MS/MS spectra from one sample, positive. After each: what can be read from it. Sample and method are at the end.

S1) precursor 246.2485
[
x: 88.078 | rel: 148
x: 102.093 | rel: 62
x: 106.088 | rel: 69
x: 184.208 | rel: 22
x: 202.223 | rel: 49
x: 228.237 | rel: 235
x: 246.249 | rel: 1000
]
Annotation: Formula: undetermined. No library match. Elutes at 5.1 min.

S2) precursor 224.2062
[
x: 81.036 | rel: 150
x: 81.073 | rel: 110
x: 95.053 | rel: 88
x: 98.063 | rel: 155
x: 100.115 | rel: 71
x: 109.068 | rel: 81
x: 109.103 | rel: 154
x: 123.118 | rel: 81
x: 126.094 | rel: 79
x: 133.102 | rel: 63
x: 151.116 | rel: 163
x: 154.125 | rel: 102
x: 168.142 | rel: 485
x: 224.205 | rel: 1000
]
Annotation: Formula: undetermined. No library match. Elutes at 6.8 min.

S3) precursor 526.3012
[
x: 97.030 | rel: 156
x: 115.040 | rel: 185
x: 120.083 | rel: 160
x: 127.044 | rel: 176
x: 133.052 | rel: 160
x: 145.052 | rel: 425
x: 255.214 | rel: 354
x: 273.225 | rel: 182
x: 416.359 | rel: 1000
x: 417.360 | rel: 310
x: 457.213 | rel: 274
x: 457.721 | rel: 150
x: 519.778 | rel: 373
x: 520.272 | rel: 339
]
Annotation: Small ions: 115.040 C5H7O3+, 97.030 C5H5O2+. Formula: undetermined. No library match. Elutes at 4.6 min.

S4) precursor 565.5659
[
x: 281.299 | rel: 109
x: 282.280 | rel: 831 | assignment: C18H36NO+
x: 283.281 | rel: 134
x: 299.305 | rel: 237 | assignment: C18H39N2O+
x: 300.312 | rel: 76
x: 309.327 | rel: 95 | assignment: C20H41N2+
x: 310.311 | rel: 1000 | assignment: C20H40NO+
x: 311.315 | rel: 192
x: 327.341 | rel: 248
x: 328.339 | rel: 66
]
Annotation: Tentatively N-[2-(hexadecanoylamino)ethyl]octadecanamide, CCCCCCCCCCCCCCCCCC(=O)NCCNC(=O)CCCCCCCCCCCCCCC or a related isomer (C36H72N2O2, [M+H]+). Class: Fatty Acyls. (p = 0.56). Elutes at 13.1 min.
Possible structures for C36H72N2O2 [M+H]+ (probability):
- N-[2-(hexadecanoylamino)ethyl]octadecanamide, CCCCCCCCCCCCCCCCCC(=O)NCCNC(=O)CCCCCCCCCCCCCCC: 0.56
- not listed: 0.44

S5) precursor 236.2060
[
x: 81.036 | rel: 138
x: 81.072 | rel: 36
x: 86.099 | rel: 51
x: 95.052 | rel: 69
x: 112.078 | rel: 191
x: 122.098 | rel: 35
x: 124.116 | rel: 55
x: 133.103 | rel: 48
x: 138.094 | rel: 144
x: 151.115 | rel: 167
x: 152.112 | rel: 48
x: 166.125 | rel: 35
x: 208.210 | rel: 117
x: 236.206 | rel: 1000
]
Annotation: Formula: undetermined. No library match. Elutes at 7.1 min.

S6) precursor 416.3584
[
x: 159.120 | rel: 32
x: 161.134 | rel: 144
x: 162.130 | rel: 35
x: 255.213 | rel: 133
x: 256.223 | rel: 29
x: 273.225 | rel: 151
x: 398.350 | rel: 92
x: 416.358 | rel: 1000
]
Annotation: Mass differences fit H2O to 398.350. Small ions: 161.134 C12H17+. Formula: undetermined. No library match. Elutes at 4.6 min.

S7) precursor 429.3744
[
x: 149.095 | rel: 115
x: 163.114 | rel: 118 | assignment: C11H15O+
x: 164.086 | rel: 81
x: 165.092 | rel: 1000 | assignment: C10H13O2+
x: 166.095 | rel: 128
x: 175.112 | rel: 47 | assignment: C12H15O+
x: 177.091 | rel: 133 | assignment: C11H13O2+
x: 191.106 | rel: 125
x: 201.133 | rel: 67
x: 205.122 | rel: 139
x: 219.139 | rel: 73 | assignment: C14H19O2+
x: 233.153 | rel: 58
x: 247.175 | rel: 48
x: 429.374 | rel: 121 | assignment: precursor
]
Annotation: Composition C29H49O2+; not identified further. Class: Prenol lipids. A better scan would help confirm this. (p = 0.94). Elutes at 13.2 min.
Possible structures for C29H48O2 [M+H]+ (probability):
- C=C(C)CCCC(C)CCCC(C)CCCC1(C)CCc2c(C)c(O)c(C)c(C)c2O1: 0.30
- C=C(C)C(CCC(C)CCCC(C)C)CCC1(C)CCc2c(C)c(O)c(C)c(C)c2O1: 0.03
- not listed: 0.67

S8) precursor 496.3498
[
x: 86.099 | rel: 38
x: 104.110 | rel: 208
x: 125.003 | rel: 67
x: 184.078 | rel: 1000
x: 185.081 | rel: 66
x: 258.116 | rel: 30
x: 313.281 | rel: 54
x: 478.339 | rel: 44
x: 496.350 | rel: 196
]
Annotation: Formula: undetermined. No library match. Elutes at 7.0 min.

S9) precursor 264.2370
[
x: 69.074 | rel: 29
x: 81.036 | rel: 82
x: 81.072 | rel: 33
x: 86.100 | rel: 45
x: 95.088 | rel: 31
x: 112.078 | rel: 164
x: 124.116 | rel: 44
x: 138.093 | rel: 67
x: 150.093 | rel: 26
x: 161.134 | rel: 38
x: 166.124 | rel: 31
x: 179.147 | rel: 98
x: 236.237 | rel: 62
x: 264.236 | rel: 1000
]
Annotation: Formula: undetermined. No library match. Elutes at 7.9 min.

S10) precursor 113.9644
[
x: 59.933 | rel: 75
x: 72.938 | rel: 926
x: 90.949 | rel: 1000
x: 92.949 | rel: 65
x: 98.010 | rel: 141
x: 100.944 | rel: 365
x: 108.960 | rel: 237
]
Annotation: Likely inorganic or metal-containing ion. (p = 0.80). Elutes at 13.3 min.

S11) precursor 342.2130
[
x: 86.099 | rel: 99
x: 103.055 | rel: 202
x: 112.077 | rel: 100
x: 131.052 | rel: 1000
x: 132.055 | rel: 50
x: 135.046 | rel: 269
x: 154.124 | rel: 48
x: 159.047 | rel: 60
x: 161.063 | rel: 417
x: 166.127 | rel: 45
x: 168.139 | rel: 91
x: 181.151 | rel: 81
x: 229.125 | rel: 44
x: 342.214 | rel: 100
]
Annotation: Small ions: 103.055 C8H7+. Formula: undetermined. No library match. Elutes at 7.1 min.

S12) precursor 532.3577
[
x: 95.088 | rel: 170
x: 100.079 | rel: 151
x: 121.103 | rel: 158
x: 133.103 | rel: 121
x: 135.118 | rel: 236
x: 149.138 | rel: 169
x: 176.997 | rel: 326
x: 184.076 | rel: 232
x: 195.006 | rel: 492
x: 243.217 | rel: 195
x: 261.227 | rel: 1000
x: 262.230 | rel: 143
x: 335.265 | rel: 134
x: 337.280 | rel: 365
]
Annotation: Small ions: 135.118 C10H15+. Formula: undetermined. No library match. Elutes at 6.9 min.

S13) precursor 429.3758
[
x: 135.081 | rel: 35
x: 137.096 | rel: 51 | assignment: C9H13O+
x: 149.097 | rel: 85 | assignment: C10H13O+
x: 163.113 | rel: 124 | assignment: C11H15O+
x: 164.085 | rel: 166
x: 165.093 | rel: 1000 | assignment: C10H13O2+
x: 166.097 | rel: 68
x: 173.100 | rel: 31
x: 175.112 | rel: 42 | assignment: C12H15O+
x: 177.091 | rel: 120 | assignment: C11H13O2+
x: 191.107 | rel: 93 | assignment: C12H15O2+
x: 205.124 | rel: 184 | assignment: C13H17O2+
x: 219.140 | rel: 47
x: 429.372 | rel: 129 | assignment: precursor
]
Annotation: C29H49O2+; most likely C29H48O2 as [M+H]+. No structure assigned. Class: Prenol lipids. (p = 0.73). Elutes at 10.6 min.
Possible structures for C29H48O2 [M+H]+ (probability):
- C=C(C)CCCC(C)CCCC(C)CCCC1(C)CCc2c(C)c(O)c(C)c(C)c2O1: 0.30
- C=C(C)C(CCC(C)CCCC(C)C)CCC1(C)CCc2c(C)c(O)c(C)c(C)c2O1: 0.03
- not listed: 0.67

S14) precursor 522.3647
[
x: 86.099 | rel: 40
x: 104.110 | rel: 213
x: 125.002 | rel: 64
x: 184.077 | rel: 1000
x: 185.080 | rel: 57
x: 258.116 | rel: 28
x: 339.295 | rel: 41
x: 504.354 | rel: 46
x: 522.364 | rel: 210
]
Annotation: Formula: undetermined. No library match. Elutes at 7.2 min.

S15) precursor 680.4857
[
x: 363.172 | rel: 55 | assignment: C20H28O4P+
x: 439.209 | rel: 242
x: 495.270 | rel: 883 | assignment: C30H40O4P+
x: 496.273 | rel: 271
x: 551.248 | rel: 53
x: 551.333 | rel: 911 | assignment: C34H48O4P+
x: 552.337 | rel: 521 | assignment: C34H49O4P+•
x: 553.339 | rel: 70
x: 607.397 | rel: 1000 | assignment: C38H56O4P+ (loss of C4H11N)
x: 608.401 | rel: 360
x: 609.399 | rel: 87
x: 663.456 | rel: 608 | assignment: C42H64O4P+ (loss of NH3)
x: 664.463 | rel: 320 | assignment: C42H65O4P+•
x: 665.465 | rel: 64
]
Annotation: Likely Tris(2,4-di-tert-butylphenyl)phosphate, CC(C)(C)c1ccc(OP(=O)(Oc2ccc(C(C)(C)C)cc2C(C)(C)C)Oc2ccc(C(C)(C)C)cc2C(C)(C)C)c(C(C)(C)C)c1 (C42H63O4P, [M+NH4]+). Class: Organic phosphoric acids and derivatives. (p = 0.80). Elutes at 11.8 min.
Possible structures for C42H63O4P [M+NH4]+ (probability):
- Tris(2,4-di-tert-butylphenyl)phosphate, CC(C)(C)c1ccc(OP(=O)(Oc2ccc(C(C)(C)C)cc2C(C)(C)C)Oc2ccc(C(C)(C)C)cc2C(C)(C)C)c(C(C)(C)C)c1: 0.80
- not listed: 0.20

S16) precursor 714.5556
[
x: 233.229 | rel: 55 | assignment: C17H29+
x: 250.255 | rel: 90 | assignment: C17H32N+
x: 251.261 | rel: 37
x: 262.255 | rel: 1000 | assignment: C18H32N+
x: 263.259 | rel: 242
x: 272.258 | rel: 56
x: 280.266 | rel: 129 | assignment: C18H34NO+
x: 504.477 | rel: 81 | assignment: C33H62NO2+
x: 516.481 | rel: 232 | assignment: C34H62NO2+
x: 517.486 | rel: 110
x: 518.496 | rel: 39
x: 534.493 | rel: 225 | assignment: C34H64NO3+
x: 535.498 | rel: 80
x: 696.541 | rel: 70 | assignment: C40H74NO8+ (loss of H2O)
]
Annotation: A weak lead: HexCer 34:2;O3, C40H75NO9, [M+H]+. (p = 0.53). Elutes at 10.0 min.

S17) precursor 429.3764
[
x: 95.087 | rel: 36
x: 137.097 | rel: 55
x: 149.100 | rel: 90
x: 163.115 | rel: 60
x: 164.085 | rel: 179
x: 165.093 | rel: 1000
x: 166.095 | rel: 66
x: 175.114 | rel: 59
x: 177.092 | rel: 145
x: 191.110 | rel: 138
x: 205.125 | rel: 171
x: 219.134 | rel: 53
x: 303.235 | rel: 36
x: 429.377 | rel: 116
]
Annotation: Small ions: 165.093 C10H13O2+, 137.097 C9H13O+. Formula: undetermined. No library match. Elutes at 10.1 min.

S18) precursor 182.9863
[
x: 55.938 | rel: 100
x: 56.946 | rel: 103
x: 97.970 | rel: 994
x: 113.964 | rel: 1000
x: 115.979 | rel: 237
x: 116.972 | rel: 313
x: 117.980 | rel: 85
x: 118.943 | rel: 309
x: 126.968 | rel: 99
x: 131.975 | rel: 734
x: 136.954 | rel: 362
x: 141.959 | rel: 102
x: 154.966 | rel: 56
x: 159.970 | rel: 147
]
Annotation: Likely inorganic or metal-containing ion. (p = 0.80). Elutes at 13.4 min.

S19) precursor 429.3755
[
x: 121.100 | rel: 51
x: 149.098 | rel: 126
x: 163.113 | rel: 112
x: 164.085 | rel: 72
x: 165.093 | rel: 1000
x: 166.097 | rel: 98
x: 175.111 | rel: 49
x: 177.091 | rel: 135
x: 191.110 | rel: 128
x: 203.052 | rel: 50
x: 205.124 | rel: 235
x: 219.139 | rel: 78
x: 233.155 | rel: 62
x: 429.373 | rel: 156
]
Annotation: Best ion formula, uncertain: C29H49O2+. A better scan would help confirm this. Much of the strong signal is not assigned to this ion. Elutes at 11.1 min.

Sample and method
Source given for the study: food metagenome
MS platform: maXis
This injection: material: food and beverage; extract: ethanol; method: C18 RP-UHPLC, Bruker maXis Impact Q-TOF, positive mode LC-MS/MS
Dataset: Global Foodomics dataset 3500
